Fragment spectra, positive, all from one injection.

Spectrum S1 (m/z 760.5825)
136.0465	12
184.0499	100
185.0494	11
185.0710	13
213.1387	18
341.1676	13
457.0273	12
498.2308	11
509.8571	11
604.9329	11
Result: Ion formula probably C42H83NO8P+. (p = 0.53). Eluted at 8.0 min.

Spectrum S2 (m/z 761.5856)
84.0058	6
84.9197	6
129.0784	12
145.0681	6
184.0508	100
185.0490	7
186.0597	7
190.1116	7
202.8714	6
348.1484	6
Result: Ion formula probably C42H83NO8P+. What was isolated is the M+1 isotope of that ion. (p = 0.51). Eluted at 8.0 min.

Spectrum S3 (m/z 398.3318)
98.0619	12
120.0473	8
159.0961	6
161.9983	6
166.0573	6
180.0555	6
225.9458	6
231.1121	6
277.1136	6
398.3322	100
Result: No annotation. Eluted at 4.3 min.

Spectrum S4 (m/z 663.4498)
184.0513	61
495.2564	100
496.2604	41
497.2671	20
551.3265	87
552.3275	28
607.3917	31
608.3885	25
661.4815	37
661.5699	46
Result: Ion formula probably C42H64O4P+. Some main peaks are unassigned, so the spectrum may be mixed. Eluted at 7.1 min.

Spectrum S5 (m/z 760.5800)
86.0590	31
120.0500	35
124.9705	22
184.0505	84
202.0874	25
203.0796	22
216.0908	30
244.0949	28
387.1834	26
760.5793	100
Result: Ion formula probably C42H83NO8P+. A better scan would help confirm this. Eluted at 4.8 min.

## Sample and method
Species: Homo sapiens
Instrument: maXis
Study design: Cross-sectional and some longitudinal sputum samples from adult patients were profiled by untargeted LC-MS/MS to relate sputum metabolome to disease severity and microbiome. Samples were extracted with ethyl acetate/methanol and with ethanol.
Material: sputum
Method: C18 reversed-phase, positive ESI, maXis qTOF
Project: Cross Sectional CF Sputum Samples
Accession: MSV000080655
